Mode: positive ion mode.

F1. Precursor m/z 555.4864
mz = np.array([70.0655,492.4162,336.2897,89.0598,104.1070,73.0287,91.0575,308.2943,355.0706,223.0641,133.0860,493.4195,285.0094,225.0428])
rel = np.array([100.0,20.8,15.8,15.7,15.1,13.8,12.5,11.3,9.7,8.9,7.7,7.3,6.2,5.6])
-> By mass alone: 104.1070 C5H14NO+, 89.0598 C4H9O2+, 73.0287 C3H5O2+, 70.0655 C4H8N+. Commonly read as 104.1070 (choline), 89.0598 (polyethylene glycol unit), 70.0655 (proline immonium), though other structures fit. Elutes at 5.7 min.

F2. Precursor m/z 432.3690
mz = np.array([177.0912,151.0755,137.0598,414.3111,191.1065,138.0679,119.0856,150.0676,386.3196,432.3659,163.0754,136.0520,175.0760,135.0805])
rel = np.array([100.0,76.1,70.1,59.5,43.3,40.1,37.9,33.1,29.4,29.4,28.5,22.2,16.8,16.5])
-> Ion formula probably C24H50NO5+. This ion alone may not settle the call. Elutes at 5.9 min.
Assigned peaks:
  m/z 119.0856 C9H11+
  m/z 135.0805 C9H11O+
  m/z 136.0520 C8H8O2+•
  m/z 137.0598 C8H9O2+
  m/z 138.0679 C8H10O2+•
  m/z 150.0676 C9H10O2+•
  m/z 151.0755 C9H11O2+
  m/z 163.0754 C10H11O2+
  m/z 177.0912 C11H13O2+
  m/z 191.1065 C12H15O2+
  m/z 432.3659 precursor

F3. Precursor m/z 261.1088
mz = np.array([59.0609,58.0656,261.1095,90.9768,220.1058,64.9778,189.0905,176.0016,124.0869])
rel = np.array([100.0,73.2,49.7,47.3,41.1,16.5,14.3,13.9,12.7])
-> By mass alone: 59.0609 C2H7N2+, 58.0656 C3H8N+. Elutes at 7.0 min.

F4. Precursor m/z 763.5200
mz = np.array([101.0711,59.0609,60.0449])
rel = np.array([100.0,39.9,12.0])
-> By mass alone: 101.0711 C4H9N2O+, 60.0449 C2H6NO+, 59.0609 C2H7N2+. Elutes at 7.4 min.

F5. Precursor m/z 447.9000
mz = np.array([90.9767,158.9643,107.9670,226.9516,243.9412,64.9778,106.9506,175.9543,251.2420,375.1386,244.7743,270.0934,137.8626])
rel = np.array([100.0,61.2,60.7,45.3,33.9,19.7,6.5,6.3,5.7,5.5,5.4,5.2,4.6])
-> Likely inorganic or metal-containing ion. Elutes at 7.5 min.

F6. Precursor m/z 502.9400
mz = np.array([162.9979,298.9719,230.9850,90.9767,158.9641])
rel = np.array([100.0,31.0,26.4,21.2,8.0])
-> Likely inorganic or metal-containing ion. Elutes at 7.5 min.

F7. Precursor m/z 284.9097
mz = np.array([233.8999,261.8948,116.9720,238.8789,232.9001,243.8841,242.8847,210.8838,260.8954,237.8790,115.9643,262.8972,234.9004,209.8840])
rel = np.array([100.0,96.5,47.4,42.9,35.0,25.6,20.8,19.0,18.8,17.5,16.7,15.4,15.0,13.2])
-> Likely inorganic or metal-containing ion. Elutes at 7.7 min.

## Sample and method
Source: Rattus norvegicus
Mass spectrometer: Q Exactive
Sample metadata: material: feces
Title: ONR RatStudy
